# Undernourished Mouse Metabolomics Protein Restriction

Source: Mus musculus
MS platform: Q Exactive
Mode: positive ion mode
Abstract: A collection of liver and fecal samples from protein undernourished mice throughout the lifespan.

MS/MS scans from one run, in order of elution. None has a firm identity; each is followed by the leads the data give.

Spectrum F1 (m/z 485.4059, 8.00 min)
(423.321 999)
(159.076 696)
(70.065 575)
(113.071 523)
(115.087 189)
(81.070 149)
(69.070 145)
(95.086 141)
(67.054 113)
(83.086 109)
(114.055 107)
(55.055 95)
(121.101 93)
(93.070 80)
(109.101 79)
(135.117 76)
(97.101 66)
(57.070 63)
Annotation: C26H53N4O4+; most likely C26H49N3O4 as [M+NH4]+. No structure assigned. Likely class: Carboxylic acids and derivatives.
Peak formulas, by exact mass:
- 159.076 = C6H11N2O3+
- 135.117 = C10H15+
- 121.101 = C9H13+
- 115.087 = C5H11N2O+
- 114.055 = C5H8NO2+
- 113.071 = C5H9N2O+
- 109.101 = C8H13+
- 97.101 = C7H13+
- 95.086 = C7H11+
- 93.070 = C7H9+
- 83.086 = C6H11+
- 81.070 = C6H9+
- 70.065 = C4H8N+
- 69.070 = C5H9+
- 67.054 = C5H7+
- 57.070 = C4H9+
- 55.055 = C4H7+

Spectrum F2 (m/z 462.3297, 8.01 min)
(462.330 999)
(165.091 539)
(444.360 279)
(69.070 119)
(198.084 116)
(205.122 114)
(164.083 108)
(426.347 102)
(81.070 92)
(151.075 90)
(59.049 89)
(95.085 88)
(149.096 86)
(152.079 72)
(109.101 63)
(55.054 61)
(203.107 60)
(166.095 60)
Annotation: C24H45N3NaO4+; most likely C24H45N3O4 as [M+Na]+. No structure assigned. Likely class: Carboxylic acids and derivatives. This ion alone may not settle the call.
Peak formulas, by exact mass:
- 462.330 = C24H45N3NaO4+ (precursor)
- 205.122 = C13H17O2+
- 203.107 = C13H15O2+
- 198.084 = C6H13N3NaO3+
- 165.091 = C10H13O2+
- 164.083 = C10H12O2+•
- 152.079 = C5H11N3NaO+
- 151.075 = C9H11O2+
- 149.096 = C10H13O+
- 109.101 = C8H13+
- 95.085 = C7H11+
- 81.070 = C6H9+
- 69.070 = C5H9+
- 59.049 = C3H7O+
- 55.054 = C4H7+

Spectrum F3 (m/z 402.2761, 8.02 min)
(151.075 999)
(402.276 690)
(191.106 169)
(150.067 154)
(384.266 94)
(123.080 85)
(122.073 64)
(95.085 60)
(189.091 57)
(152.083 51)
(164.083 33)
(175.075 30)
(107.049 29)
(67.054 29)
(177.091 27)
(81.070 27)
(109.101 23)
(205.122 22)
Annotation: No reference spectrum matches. Ranked ion formulas (unconfirmed): C23H36N3O3+ (score 0.70, explains 100%). The first would be C23H35N3O3 as [M+H]+. Assuming C23H36N3O3+: assigned ions: 384.266 C23H34N3O2+, 191.106 C12H15O2+, 189.091 C12H13O2+, 151.075 C9H11O2+, 123.080 C8H11O+, 95.085 C7H11+.
